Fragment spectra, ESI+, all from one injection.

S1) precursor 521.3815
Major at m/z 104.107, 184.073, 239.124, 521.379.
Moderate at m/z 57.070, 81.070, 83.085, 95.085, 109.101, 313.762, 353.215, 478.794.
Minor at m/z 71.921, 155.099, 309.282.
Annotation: By mass alone: 109.101 C8H13+, 104.107 C5H14NO+, 95.085 C7H11+, 83.085 C6H11+, 81.070 C6H9+, 57.070 C4H9+. Commonly read as 104.107 (choline), though other structures fit. Retention 8.4 min.

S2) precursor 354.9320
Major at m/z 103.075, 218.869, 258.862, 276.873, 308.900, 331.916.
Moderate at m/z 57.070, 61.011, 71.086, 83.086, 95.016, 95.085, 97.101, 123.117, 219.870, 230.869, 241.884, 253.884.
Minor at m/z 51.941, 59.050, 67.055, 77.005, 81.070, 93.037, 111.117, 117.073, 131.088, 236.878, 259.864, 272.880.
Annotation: Reads as inorganic or metal-containing ion. Estimated probability 0.80. Retention 8.4 min.

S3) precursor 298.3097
Major at m/z 256.263 [C16H34NO+ (C3H6 lost)], 298.310 [precursor].
Moderate at m/z 57.070 [C4H9+], 69.070 [C5H9+], 71.086 [C5H11+], 81.070 [C6H9+], 88.076 [C4H10NO+], 95.086 [C7H11+], 97.101 [C7H13+], 109.101 [C8H13+ (C11H27NO lost)], 257.267.
Minor at m/z 55.055 [C4H7+], 67.055 [C5H7+], 71.033, 83.086 [C6H11+], 85.101 [C6H13+], 93.070 [C7H9+], 102.091 [C5H12NO+ (C14H28 lost)], 121.101 [C9H13+ (C10H27NO lost)], 123.117 [C9H15+ (C10H25NO lost)], 144.137.
Annotation: C19H40NO+; most likely C19H39NO as [M+H]+. No structure assigned. Estimated probability 0.86. Retention 8.4 min.

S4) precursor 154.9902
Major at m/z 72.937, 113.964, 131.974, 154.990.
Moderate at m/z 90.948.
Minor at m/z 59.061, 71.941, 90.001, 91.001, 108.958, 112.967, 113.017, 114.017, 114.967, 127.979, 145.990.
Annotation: Reads as inorganic or metal-containing ion. Estimated probability 0.80. Retention 8.4 min.

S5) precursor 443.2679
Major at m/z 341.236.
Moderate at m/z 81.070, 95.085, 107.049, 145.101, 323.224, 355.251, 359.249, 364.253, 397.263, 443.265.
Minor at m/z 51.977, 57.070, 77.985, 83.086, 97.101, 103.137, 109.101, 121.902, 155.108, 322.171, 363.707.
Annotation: By mass alone: 145.101 C11H13+, 107.049 C7H7O+, 95.085 C7H11+, 81.070 C6H9+. Formula candidates: C29H35N2O2+ (score 0.28, explains 75%); C21H39N4O4S+ (score 0.18, explains 78%). Retention 8.4 min.

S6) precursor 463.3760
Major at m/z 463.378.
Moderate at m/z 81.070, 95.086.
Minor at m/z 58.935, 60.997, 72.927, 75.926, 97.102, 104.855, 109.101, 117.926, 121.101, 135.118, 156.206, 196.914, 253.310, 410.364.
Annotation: By mass alone: 121.101 C9H13+, 109.101 C8H13+, 95.086 C7H11+, 81.070 C6H9+. Retention 8.4 min.

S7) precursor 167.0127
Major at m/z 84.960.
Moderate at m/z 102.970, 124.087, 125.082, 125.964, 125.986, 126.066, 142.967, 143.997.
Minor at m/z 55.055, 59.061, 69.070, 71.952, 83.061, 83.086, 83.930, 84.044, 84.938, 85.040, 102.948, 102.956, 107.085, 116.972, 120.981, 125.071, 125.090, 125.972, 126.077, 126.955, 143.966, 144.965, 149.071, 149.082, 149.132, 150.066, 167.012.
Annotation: Reads as inorganic or metal-containing ion. This scan alone may not settle the call. Estimated probability 0.78. Retention 8.4 min.

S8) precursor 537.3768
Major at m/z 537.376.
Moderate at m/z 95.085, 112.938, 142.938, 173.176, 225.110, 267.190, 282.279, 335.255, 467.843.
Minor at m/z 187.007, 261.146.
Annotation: Composition C29H54NaO7+; not identified further. This scan alone may not settle the call. Retention 8.4 min.

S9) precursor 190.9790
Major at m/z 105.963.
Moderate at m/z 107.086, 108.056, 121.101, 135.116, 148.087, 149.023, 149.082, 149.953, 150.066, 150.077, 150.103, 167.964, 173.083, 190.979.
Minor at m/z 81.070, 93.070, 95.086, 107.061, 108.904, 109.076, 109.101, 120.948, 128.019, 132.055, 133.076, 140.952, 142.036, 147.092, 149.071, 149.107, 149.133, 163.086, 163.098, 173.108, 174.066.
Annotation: Reads as inorganic or metal-containing ion. This scan alone may not settle the call. Estimated probability 0.78. Retention 8.4 min.

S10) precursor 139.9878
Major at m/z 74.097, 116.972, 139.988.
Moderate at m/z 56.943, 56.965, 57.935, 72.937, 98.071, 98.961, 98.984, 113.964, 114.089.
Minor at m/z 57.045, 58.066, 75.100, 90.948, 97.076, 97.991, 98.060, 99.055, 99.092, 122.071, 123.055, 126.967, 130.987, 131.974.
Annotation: Reads as inorganic or metal-containing ion. This scan alone may not settle the call. Estimated probability 0.78. Retention 8.4 min.

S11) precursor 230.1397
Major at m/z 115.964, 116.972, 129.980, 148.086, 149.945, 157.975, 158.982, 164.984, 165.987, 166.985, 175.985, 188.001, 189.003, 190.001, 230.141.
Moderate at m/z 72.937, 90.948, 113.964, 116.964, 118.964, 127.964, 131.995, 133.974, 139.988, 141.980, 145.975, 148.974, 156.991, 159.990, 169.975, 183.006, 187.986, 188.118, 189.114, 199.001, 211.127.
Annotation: Composition C12H16N5+; not identified further. This scan alone may not settle the call. Some main peaks are unassigned, so the spectrum may be mixed. Retention 8.4 min.

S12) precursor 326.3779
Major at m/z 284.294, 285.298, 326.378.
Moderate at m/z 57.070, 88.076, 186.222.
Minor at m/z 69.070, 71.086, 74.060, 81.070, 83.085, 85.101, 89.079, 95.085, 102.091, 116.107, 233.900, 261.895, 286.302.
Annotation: Tentative composition C22H48N+. This scan alone may not settle the call. Some main peaks are unassigned, so the spectrum may be mixed. Retention 8.4 min.

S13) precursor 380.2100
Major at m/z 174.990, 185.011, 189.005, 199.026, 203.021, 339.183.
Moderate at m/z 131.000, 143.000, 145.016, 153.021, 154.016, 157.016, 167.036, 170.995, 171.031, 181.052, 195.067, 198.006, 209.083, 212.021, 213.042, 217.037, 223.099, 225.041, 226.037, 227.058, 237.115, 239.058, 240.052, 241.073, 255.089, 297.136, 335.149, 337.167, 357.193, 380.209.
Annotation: Reads as metal adduct ion. Estimated probability 0.87. Retention 8.4 min.

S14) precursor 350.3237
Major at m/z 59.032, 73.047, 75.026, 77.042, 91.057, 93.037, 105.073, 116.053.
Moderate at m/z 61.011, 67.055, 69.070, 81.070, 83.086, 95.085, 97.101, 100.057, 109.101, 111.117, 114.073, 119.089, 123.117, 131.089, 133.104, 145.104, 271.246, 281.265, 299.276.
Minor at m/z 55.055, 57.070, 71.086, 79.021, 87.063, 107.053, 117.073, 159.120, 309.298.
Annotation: By mass alone: 123.117 C9H15+, 111.117 C8H15+, 109.101 C8H13+, 97.101 C7H13+, 95.085 C7H11+, 83.086 C6H11+, 81.070 C6H9+, 69.070 C5H9+, 67.055 C5H7+. Retention 8.4 min.

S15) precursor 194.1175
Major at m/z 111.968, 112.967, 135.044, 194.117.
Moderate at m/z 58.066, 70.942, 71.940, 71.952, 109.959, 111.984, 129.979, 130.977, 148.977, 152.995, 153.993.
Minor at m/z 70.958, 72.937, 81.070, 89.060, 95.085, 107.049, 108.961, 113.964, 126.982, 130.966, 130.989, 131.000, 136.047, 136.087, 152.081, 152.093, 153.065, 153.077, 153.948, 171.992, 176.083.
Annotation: [M]+ of C11H16NO2; best candidate, uncertain: (4-carboxyphenyl)methyl-trimethylazanium, C[N+](C)(C)Cc1ccc(C(=O)O)cc1. Retention 8.4 min.

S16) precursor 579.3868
Major at m/z 579.387 [precursor].
Moderate at m/z 67.054 [C5H7+], 69.070 [C5H9+], 81.070 [C6H9+], 83.086 [C6H11+], 95.086 [C7H11+], 109.101 [C8H13+], 147.117 [C11H15+].
Minor at m/z 55.055 [C4H7+], 56.058, 57.070 [C4H9+], 107.085 [C8H11+], 121.101 [C9H13+], 123.117 [C9H15+], 142.939, 269.294, 281.201, 328.286, 432.897, 460.891.
Annotation: Tentative composition C31H56NaO8+. Retention 8.4 min.

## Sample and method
Sample origin: Mus musculus
Mass spectrometer: Q Exactive
Study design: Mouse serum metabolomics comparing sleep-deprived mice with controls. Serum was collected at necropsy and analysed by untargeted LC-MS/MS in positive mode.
Sample metadata: method: C18 reverse phase, positive mode, Q Exactive; treatment: sleep deprivation; strain: C57BL/6N; material: serum; extract: methanol-water (4:1)
Data set: ONR Primary - plasma
